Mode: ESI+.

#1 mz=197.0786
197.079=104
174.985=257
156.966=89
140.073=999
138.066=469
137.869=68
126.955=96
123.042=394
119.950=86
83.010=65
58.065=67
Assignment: Ion formula probably C8H14NaO4+. This scan alone may not settle the call. Retention 8.0 min.

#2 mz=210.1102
210.110=999 = precursor
168.077=113
123.042=129 = C5H8NaO2+ (C4H9NO lost)
90.977=16
Assignment: Ion C9H17NNaO3+, likely [M+Na]+ of C9H17NO3; structure open. Retention 8.3 min.
Possible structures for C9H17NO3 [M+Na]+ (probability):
8-amino-7-oxononanoic acid, CC(N)C(=O)CCCCCC(=O)O (33%)
none of these (67%)

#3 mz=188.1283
171.121=79
171.103=42 = C9H15O3+ (NH3 lost)
170.118=999 = C9H16NO2+ (H2O lost)
153.091=217 = C9H13O2+ (H2O + NH3 lost)
152.107=84 = C9H14NO+ (2 H2O lost)
142.123=287 = C8H16NO+ (CH2O2 lost)
135.081=294 = C9H11O+ (2 H2O + NH3 lost)
126.100=39
125.096=417 = C8H13O+ (CH5NO2 lost)
124.112=138 = C8H14N+ (CH2O2 + H2O lost)
109.102=41 = C8H13+ (CH5NO3 lost)
108.089=28
107.086=313 = C8H11+ (CH7NO3 lost)
100.112=28
97.101=291 = C7H13+ (C2H5NO3 lost)
93.070=50 = C7H9+ (C2H9NO3 lost)
86.060=23
83.086=119 = C6H11+ (C3H7NO3 lost)
81.070=22
79.054=53 = C6H7+ (C3H11NO3 lost)
69.034=28
67.054=53 = C5H7+ (C4H11NO3 lost)
55.055=49 = C4H7+ (C5H11NO3 lost)
Assignment: [M+H]+ of C9H17NO3; best candidate, uncertain: 9-amino-9-oxononanoic acid, NC(=O)CCCCCCCC(=O)O. Class: Fatty Acyls. Retention 8.3 min.
Possible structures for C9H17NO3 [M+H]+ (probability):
9-amino-9-oxononanoic acid, NC(=O)CCCCCCCC(=O)O (53%)
8-amino-7-oxononanoic acid, CC(N)C(=O)CCCCCC(=O)O (7%)
8-amino-2-methyl-8-oxooctanoic acid, CC(CCCCCC(N)=O)C(=O)O (5%)
none of these (35%)

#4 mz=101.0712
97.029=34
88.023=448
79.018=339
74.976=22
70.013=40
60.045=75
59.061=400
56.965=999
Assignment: Ion formula probably C4H9N2O+. This ion alone may not settle the call. Some main peaks are unassigned, so the spectrum may be mixed. Retention 8.0 min.

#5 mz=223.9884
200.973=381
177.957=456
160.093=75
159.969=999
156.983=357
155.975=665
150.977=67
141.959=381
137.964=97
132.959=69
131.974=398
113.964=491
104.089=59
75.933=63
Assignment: Reads as inorganic or metal-containing ion. Retention 8.2 min.

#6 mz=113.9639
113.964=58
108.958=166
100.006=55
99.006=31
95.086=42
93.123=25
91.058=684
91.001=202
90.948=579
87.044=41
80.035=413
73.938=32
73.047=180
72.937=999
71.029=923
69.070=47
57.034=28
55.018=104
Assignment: Likely iron adduct ion: FeC2H4NO+. Retention 8.2 min.

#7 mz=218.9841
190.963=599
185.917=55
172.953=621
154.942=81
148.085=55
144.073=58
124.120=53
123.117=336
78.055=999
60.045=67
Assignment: No confident match or formula. Retention 8.2 min.

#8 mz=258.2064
258.206=387 = precursor
140.069=121
123.117=319 = C9H15+ (C5H13NO3 lost)
102.091=999 = C5H12NO+ (C9H16O2 lost)
64.927=33
62.060=52 = C2H8NO+ (C12H20O2 lost)
60.903=28
59.003=38
Assignment: Ion C14H28NO3+, likely [M+H]+ of C14H27NO3; structure open. Retention 8.0 min.
Possible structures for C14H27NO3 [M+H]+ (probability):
CCC(=O)OC1CC(C)(C)N(CCO)C(C)(C)C1 (in silico) (6%)
CCOC(=O)C1CC(C)(C)N(CCO)C(C)(C)C1 (6%)
none of these (88%)

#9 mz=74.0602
74.060=999 = precursor
68.527=37
67.108=30
65.608=30
59.521=31
58.997=34
57.045=54
56.050=452 = C3H6N+ (H2O lost)
Assignment: Ion C3H8NO+, likely [M+H]+ of C3H7NO; structure open. Retention 8.1 min.
Possible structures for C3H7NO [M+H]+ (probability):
Acetone oxime, CC(C)=NO (26%)
2-aminoprop-2-en-1-ol, C=C(N)CO (4%)
1-methylaziridin-2-ol, CN1CC1O (3%)
none of these (67%)

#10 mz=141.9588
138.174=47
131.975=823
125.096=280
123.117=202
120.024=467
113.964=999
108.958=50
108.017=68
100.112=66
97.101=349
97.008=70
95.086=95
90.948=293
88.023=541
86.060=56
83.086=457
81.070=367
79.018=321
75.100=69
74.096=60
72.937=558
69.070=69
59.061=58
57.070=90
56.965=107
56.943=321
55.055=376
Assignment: Reads as inorganic or metal-containing ion. This scan alone may not settle the call. Retention 8.2 min.

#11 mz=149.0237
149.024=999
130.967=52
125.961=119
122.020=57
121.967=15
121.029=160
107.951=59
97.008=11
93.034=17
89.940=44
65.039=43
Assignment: Ion formula C8H5O3+; adduct and structure open. Retention 8.0 min.

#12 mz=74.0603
74.060=999 = precursor
71.321=26
71.030=45
69.439=29
68.527=43
58.801=27
57.045=61
56.050=420 = C3H6N+ (H2O lost)
55.743=25
55.306=24
Assignment: Ion C3H8NO+, likely [M+H]+ of C3H7NO; structure open. Retention 8.3 min.
Possible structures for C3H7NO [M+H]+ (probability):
Aminoacetone, CC(=O)CN (24%)
Acetone oxime, CC(C)=NO (6%)
N-Methylacetamide, CNC(C)=O (3%)
3-Aminopropanal, NCCC=O (3%)
none of these (64%)

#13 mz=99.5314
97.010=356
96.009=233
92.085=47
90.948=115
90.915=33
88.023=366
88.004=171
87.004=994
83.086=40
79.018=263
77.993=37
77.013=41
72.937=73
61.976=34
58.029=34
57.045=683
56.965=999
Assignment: Unknown. Retention 8.2 min.

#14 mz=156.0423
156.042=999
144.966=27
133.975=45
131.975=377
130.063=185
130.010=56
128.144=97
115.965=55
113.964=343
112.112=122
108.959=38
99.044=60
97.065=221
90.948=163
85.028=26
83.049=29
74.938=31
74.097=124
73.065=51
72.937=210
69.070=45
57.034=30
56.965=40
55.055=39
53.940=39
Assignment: Unknown. Retention 8.0 min.

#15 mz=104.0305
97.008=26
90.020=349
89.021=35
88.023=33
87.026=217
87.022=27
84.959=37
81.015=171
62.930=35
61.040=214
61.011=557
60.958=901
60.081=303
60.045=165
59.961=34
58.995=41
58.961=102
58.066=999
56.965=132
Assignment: Unknown. Retention 8.0 min.

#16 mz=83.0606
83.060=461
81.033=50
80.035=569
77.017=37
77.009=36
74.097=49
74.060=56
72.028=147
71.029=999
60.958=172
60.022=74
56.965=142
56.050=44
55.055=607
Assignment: Ion C4H7N2+, likely [M+H]+ of C4H6N2; structure open. Some main peaks are unassigned, so the spectrum may be mixed. Retention 8.3 min.

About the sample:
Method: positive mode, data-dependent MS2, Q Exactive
Run type: pooled QC
Dataset: Metabolomics Workbench ST000288 - GNPS - Metabolomic profiling of AML Cell Lines
